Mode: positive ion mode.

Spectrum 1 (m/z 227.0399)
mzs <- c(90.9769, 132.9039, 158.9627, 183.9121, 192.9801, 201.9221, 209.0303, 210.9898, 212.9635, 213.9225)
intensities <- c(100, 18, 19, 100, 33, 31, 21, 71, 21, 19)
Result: Likely inorganic or metal-containing ion. Confidence 0.80. The spectrum may be mixed. Retention 193 s. Energy setting: 32.

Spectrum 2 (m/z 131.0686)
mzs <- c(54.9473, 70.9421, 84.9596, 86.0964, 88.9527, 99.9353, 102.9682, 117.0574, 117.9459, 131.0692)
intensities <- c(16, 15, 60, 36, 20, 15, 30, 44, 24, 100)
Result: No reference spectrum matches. Formula: undetermined. The spectrum may be mixed. Retention 270 s. Energy setting: 32.

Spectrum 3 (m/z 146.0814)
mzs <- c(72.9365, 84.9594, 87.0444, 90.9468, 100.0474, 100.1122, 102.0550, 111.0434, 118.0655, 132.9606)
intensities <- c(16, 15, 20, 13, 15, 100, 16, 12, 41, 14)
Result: Ion C6H12NO3+, likely [M+H]+ of C6H11NO3; structure open. Much of the strong signal is not assigned to this ion. The spectrum may be mixed. Retention 244 s. Energy setting: 32.

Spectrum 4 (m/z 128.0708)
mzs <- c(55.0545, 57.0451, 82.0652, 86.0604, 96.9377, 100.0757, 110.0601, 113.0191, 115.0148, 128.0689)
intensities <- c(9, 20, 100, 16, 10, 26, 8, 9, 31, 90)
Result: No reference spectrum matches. Formula: undetermined. Precursor loses CH2O2 to 82.0652. Small ions: 110.0601 C6H8NO+, 100.0757 C5H10NO+, 86.0604 C4H8NO+, 82.0652 C5H8N+, 57.0451 C2H5N2+, 55.0545 C4H7+. The spectrum may be mixed. Retention 190 s. Energy setting: 32.

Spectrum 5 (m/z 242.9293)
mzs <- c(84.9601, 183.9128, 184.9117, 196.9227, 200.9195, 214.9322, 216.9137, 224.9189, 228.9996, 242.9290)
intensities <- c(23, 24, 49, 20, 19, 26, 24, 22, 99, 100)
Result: Likely inorganic or metal-containing ion. Confidence 0.80. The spectrum may be mixed. Retention 224 s. Energy setting: 32.

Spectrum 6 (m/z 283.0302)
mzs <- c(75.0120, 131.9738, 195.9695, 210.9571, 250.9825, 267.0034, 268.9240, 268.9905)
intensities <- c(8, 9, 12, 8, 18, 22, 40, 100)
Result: Likely inorganic or metal-containing ion. This scan alone may not settle the call. Confidence 0.78. The spectrum may be mixed. Retention 239 s. Energy setting: 32.

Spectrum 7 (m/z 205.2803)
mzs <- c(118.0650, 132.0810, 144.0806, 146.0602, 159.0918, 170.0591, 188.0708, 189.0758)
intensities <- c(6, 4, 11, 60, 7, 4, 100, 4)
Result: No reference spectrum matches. Formula: undetermined. The spectrum may be mixed. Retention 270 s. Energy setting: 32.

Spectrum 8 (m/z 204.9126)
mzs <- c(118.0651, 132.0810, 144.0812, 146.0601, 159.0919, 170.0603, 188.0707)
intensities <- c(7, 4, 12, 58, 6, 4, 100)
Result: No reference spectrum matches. Formula: undetermined. The spectrum may be mixed. Retention 269 s. Energy setting: 32.

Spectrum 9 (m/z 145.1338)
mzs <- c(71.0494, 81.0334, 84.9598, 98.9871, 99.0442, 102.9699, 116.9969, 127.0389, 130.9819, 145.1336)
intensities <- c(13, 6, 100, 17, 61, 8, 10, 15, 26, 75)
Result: Ion formula probably C7H17N2O+. Much of the strong signal is not assigned to this ion. The spectrum may be mixed. Retention 221 s. Energy setting: 32.

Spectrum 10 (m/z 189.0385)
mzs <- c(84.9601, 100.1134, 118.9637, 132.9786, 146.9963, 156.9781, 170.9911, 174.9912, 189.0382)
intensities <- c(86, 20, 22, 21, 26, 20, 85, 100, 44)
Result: Ion formula probably C6H6N4NaO2+. This ion alone may not settle the call. Retention 215 s. Energy setting: 32.

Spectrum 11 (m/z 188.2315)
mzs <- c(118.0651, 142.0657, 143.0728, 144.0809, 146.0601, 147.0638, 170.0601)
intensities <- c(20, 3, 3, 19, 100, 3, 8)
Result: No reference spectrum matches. Formula: undetermined. The spectrum may be mixed. Retention 269 s. Energy setting: 32.

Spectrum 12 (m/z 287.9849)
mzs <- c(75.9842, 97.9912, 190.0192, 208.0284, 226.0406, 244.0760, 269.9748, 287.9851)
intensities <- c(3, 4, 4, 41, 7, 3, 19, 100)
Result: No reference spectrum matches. Formula: undetermined. Precursor loses H2O to 269.9748, SO3 to 208.0284. Retention 212 s. Energy setting: 32.

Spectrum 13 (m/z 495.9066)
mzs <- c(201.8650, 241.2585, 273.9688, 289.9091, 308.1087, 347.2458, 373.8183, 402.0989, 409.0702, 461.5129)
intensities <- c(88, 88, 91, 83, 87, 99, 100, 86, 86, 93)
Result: Likely inorganic or metal-containing ion. Confidence 0.65. Retention 195 s. Energy setting: 32.

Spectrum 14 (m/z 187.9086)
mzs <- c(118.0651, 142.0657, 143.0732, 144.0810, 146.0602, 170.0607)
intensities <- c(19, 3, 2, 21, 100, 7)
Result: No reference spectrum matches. Formula: undetermined. The spectrum may be mixed. Retention 269 s. Energy setting: 32.

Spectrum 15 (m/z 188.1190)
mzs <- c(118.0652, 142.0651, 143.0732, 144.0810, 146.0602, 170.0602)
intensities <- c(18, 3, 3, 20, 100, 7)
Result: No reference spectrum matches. Formula: undetermined. Small ions: 144.0810 C10H10N+, 118.0652 C8H8N+. The spectrum may be mixed. Retention 270 s. Energy setting: 32.

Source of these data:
Source: Homo sapiens
MS platform: Thermo Q Exactive HF-X Orbitrap
Preparation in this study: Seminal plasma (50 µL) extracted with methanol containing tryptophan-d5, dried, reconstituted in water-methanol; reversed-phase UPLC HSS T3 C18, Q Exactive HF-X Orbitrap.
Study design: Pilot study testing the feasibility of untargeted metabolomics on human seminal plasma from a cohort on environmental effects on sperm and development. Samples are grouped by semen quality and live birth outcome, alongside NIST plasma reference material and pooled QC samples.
Material: NIST SRM 1950 blood plasma
Run type: standard
Run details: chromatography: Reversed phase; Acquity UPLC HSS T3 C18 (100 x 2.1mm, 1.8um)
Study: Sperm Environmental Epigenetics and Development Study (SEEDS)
